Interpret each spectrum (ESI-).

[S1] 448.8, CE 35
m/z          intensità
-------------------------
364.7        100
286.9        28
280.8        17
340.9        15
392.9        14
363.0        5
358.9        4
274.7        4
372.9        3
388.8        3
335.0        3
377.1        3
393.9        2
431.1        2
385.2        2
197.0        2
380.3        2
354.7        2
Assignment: Reads as inorganic or metal-containing ion. (p = 0.65). Retention 667 s.

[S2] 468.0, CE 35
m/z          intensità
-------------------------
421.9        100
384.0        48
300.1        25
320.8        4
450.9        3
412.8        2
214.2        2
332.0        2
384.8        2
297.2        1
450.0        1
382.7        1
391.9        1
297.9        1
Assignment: Reads as inorganic or metal-containing ion. (p = 0.65). Retention 671 s.

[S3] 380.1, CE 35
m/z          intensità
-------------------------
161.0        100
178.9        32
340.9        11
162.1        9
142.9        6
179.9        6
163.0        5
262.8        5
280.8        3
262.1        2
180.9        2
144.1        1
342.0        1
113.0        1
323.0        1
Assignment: Reads as inorganic or metal-containing ion. (p = 0.65). Retention 693 s.

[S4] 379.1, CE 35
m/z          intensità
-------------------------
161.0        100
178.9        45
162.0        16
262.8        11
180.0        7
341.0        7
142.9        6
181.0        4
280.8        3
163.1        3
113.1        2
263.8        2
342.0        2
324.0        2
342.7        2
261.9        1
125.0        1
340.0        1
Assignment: Reads as inorganic or metal-containing ion. (p = 0.65). Retention 739 s.

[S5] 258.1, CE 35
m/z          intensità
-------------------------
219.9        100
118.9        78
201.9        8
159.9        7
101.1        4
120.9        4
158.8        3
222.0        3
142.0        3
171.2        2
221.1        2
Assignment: Reads as inorganic or metal-containing ion. (p = 0.65). Retention 747 s.

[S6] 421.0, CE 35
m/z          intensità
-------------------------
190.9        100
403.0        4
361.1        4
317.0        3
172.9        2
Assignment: Reads as inorganic or metal-containing ion. (p = 0.65). Retention 815 s.

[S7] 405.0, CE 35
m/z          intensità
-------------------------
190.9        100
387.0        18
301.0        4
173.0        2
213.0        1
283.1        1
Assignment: Reads as inorganic or metal-containing ion. (p = 0.65). Retention 815 s.

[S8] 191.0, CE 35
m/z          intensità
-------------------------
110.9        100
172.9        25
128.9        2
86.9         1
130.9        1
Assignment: Reads as inorganic or metal-containing ion. A better scan would help confirm this. (p = 0.78). Retention 831 s.

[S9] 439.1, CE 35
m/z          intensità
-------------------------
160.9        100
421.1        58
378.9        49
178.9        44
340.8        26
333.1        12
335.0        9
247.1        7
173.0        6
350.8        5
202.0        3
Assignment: Reads as inorganic or metal-containing ion. (p = 0.65) The spectrum may be mixed. Retention 874 s.

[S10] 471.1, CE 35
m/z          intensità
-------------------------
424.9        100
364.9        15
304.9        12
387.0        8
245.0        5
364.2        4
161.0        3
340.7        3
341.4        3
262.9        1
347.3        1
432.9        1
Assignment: Reads as inorganic or metal-containing ion. (p = 0.65). Retention 917 s.

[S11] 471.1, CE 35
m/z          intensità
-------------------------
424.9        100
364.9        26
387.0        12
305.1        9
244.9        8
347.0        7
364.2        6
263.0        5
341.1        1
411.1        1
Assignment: Reads as inorganic or metal-containing ion. (p = 0.65). Retention 994 s.

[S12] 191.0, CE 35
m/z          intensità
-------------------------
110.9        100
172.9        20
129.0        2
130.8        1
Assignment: Reads as inorganic or metal-containing ion. (p = 0.65) The spectrum may be mixed. Retention 1126 s.

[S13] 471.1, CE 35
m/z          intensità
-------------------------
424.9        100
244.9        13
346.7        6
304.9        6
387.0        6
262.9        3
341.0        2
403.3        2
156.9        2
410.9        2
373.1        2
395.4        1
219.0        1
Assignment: Reads as inorganic or metal-containing ion. (p = 0.65). Retention 1182 s.

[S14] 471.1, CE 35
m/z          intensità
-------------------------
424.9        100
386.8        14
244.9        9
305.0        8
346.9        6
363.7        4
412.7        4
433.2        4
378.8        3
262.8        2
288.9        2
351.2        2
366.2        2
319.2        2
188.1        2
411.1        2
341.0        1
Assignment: Reads as inorganic or metal-containing ion. (p = 0.65). Retention 1215 s.

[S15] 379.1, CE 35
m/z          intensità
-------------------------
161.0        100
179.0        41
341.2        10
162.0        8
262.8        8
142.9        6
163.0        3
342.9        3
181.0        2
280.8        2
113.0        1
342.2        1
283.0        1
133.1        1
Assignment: Reads as inorganic or metal-containing ion. (p = 0.65). Retention 1220 s.

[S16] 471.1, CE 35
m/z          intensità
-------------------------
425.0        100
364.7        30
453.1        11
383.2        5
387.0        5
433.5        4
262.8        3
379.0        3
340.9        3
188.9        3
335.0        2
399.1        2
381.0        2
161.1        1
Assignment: Reads as inorganic or metal-containing ion. (p = 0.65). Retention 1327 s.

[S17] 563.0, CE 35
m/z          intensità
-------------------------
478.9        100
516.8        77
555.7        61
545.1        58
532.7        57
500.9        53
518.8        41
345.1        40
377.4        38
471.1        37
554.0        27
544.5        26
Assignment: Reads as inorganic or metal-containing ion. (p = 0.65). Retention 1525 s.

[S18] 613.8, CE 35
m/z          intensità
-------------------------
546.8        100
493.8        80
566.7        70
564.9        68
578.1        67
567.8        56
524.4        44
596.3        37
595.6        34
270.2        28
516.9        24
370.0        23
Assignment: Reads as inorganic or metal-containing ion. (p = 0.65) The spectrum may be mixed. Retention 1544 s.

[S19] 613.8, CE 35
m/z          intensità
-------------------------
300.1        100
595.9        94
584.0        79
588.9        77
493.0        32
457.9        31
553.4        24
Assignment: Reads as inorganic or metal-containing ion. (p = 0.65) The spectrum may be mixed. Retention 1574 s.

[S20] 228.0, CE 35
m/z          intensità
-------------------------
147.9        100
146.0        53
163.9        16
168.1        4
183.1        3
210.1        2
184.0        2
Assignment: Reads as inorganic or metal-containing ion. (p = 0.65). Retention 1619 s.

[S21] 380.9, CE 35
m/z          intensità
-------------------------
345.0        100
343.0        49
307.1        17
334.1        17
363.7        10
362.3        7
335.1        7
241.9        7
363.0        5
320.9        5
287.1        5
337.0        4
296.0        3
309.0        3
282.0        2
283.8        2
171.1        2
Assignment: Reads as inorganic or metal-containing ion. (p = 0.65). Retention 1678 s.

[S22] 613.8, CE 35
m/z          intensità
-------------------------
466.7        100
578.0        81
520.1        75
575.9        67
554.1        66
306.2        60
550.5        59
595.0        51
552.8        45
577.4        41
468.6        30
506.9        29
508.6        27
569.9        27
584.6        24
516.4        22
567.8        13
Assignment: Reads as inorganic or metal-containing ion. (p = 0.65) The spectrum may be mixed. Retention 1727 s.

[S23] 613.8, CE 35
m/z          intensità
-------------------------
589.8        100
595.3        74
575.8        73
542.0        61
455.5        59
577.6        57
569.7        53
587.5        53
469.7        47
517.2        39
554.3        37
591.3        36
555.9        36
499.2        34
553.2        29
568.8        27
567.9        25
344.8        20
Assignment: Reads as inorganic or metal-containing ion. (p = 0.65) The spectrum may be mixed. Retention 1853 s.

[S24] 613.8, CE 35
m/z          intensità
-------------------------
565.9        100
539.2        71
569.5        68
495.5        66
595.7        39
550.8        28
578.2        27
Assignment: Reads as inorganic or metal-containing ion. (p = 0.65) The spectrum may be mixed. Retention 1944 s.

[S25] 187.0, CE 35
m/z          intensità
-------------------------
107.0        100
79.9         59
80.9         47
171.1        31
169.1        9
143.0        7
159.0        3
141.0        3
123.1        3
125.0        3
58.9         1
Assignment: Reads as inorganic or metal-containing ion. (p = 0.65). Retention 2671 s.

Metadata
Listed for the study as a whole: food metagenome, blank sample
Mass spectrometer: LTQ-FT (Thermo Fisher Scientific)
Sample: food: Liquid milk; organism: food metagenome
Study: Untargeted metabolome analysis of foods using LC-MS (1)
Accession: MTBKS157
